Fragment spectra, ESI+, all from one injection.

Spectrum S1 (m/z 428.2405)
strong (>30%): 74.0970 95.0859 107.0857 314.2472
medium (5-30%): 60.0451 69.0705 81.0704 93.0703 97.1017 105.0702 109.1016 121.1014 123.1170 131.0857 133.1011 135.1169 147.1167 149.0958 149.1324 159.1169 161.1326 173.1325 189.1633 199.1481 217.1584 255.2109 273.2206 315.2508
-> Small ions: 161.1326 C12H17+, 149.1324 C11H17+, 149.0958 C10H13O+, 109.1016 C8H13+, 107.0857 C8H11+, 105.0702 C8H9+, 95.0859 C7H11+, 93.0703 C7H9+. tR 9.2 min.

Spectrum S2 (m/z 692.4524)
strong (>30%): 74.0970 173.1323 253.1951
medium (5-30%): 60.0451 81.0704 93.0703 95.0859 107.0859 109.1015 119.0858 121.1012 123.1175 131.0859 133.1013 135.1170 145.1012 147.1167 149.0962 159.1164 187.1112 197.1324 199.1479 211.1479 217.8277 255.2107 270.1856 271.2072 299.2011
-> Small ions: 149.0962 C10H13O+, 119.0858 C9H11+, 109.1015 C8H13+, 107.0859 C8H11+, 95.0859 C7H11+, 93.0703 C7H9+. tR 9.2 min.

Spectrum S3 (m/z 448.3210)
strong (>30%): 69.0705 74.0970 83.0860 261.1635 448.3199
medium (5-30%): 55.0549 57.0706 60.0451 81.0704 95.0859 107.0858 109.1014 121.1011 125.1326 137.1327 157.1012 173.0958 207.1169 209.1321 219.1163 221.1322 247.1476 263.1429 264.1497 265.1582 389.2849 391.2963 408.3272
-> Small ions: 173.0958 C12H13O+, 157.1012 C12H13+, 137.1327 C10H17+, 125.1326 C9H17+, 109.1014 C8H13+, 107.0858 C8H11+, 95.0859 C7H11+, 83.0860 C6H11+, 81.0704 C6H9+. tR 9.2 min.

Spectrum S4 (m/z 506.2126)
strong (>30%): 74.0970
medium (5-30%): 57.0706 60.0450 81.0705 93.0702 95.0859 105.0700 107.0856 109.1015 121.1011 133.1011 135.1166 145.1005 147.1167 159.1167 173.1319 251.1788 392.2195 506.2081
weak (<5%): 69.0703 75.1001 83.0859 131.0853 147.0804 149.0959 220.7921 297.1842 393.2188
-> Small ions: 109.1015 C8H13+, 107.0856 C8H11+, 105.0700 C8H9+, 95.0859 C7H11+, 93.0702 C7H9+. tR 9.2 min.

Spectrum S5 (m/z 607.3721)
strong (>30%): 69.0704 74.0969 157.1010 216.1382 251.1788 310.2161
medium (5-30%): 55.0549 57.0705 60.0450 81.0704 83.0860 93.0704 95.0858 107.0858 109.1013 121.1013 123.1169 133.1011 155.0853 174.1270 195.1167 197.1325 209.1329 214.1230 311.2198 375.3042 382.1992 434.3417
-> Small ions: 157.1010 C12H13+, 155.0853 C12H11+, 109.1013 C8H13+, 107.0858 C8H11+, 95.0858 C7H11+, 93.0704 C7H9+, 83.0860 C6H11+, 81.0704 C6H9+. tR 9.3 min.

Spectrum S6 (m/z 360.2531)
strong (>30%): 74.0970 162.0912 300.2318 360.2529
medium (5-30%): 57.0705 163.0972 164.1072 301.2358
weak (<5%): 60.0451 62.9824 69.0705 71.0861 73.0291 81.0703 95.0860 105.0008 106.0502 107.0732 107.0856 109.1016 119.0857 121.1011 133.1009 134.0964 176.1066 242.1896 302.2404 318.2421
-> Likely formula C22H33NO3 ([M+H]+, ion C22H34NO3+). Confidence 0.83. tR 9.3 min.
Peak assignments: 57.0705 C4H9+; 60.0451 C2H6NO+; 74.0970 C4H12N+; 81.0703 C6H9+; 95.0860 C7H11+; 134.0964 C9H12N+; 162.0912 C10H12NO+; 164.1072 C10H14NO+; 300.2318 C20H30NO+ loss of C2H4O2; 360.2529 C22H34NO3+ precursor

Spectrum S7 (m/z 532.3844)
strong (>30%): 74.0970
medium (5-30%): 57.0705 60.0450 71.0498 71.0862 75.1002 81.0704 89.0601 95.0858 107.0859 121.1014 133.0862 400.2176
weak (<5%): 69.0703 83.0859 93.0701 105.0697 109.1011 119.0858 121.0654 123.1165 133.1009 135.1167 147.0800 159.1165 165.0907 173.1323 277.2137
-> Tentative composition C28H54NO8+. Confidence 0.76. tR 9.3 min.
Peak assignments: 57.0705 C4H9+; 71.0498 C4H7O+; 71.0862 C5H11+; 81.0704 C6H9+; 95.0858 C7H11+; 107.0859 C8H11+; 119.0858 C9H11+; 121.0654 C8H9O+

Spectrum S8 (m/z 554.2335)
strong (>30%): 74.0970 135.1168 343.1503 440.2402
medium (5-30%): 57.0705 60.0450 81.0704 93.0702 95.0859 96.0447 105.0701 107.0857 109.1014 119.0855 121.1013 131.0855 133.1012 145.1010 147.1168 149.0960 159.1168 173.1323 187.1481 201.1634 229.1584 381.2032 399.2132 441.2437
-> Small ions: 149.0960 C10H13O+, 119.0855 C9H11+, 109.1014 C8H13+, 107.0857 C8H11+, 105.0701 C8H9+, 96.0447 C5H6NO+, 95.0859 C7H11+, 93.0702 C7H9+, 81.0704 C6H9+. tR 9.3 min.

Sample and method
Source given for the study: environmental samples
Instrument: Q Exactive HF
Study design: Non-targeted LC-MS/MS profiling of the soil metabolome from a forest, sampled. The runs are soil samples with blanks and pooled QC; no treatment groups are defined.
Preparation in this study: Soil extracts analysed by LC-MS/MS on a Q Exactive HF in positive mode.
Material: forest soil
Setting: forest
Method: positive mode LC-MS/MS, Q Exactive HF
Data set: Tuebingen Forest Soil Meta-Metabolome
Keywords: Soil, Meta-Metabolome
